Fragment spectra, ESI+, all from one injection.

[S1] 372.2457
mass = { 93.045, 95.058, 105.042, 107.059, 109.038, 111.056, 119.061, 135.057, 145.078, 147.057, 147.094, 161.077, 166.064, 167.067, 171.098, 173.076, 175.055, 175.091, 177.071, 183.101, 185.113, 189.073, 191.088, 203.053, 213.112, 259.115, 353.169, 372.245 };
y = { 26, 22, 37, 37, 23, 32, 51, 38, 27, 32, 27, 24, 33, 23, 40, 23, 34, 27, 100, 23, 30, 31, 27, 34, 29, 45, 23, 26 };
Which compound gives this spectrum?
Low-mass fragments fit 119.061 C7H7N2+, 93.045 C5H5N2+. Observed at 1.3 min.

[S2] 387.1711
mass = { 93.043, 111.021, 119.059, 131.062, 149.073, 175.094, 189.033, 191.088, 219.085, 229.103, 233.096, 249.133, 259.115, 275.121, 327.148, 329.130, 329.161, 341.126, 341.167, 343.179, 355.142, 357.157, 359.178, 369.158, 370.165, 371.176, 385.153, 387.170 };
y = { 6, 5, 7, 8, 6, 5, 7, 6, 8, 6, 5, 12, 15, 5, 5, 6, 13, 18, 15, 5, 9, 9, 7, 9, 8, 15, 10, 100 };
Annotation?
Ion formula probably C24H23N2O3+. This ion alone may not settle the call. Observed at 1.3 min.

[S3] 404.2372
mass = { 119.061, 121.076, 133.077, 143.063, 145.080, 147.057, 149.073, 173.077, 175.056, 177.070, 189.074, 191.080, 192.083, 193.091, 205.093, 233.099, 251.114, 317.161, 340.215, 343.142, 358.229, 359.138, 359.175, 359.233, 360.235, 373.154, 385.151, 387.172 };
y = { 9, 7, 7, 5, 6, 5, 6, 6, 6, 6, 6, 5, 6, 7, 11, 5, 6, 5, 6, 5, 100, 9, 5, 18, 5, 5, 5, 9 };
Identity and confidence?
Low-mass fragments fit 119.061 C7H7N2+. Observed at 1.3 min.

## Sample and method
Species: Sarcophyton glaucum
Acquired on: maXis
Run details: method: C18 reverse phase, ESI positive, maXis; material: soft coral, dried; extract: dichloromethane-methanol (1:1); setting: marine, 5-30 m depth
Project: Indonesian Marine Soft Coral in Sabang Island 2020
Tags: Diterpenoid, Cembrane, Sabang Island
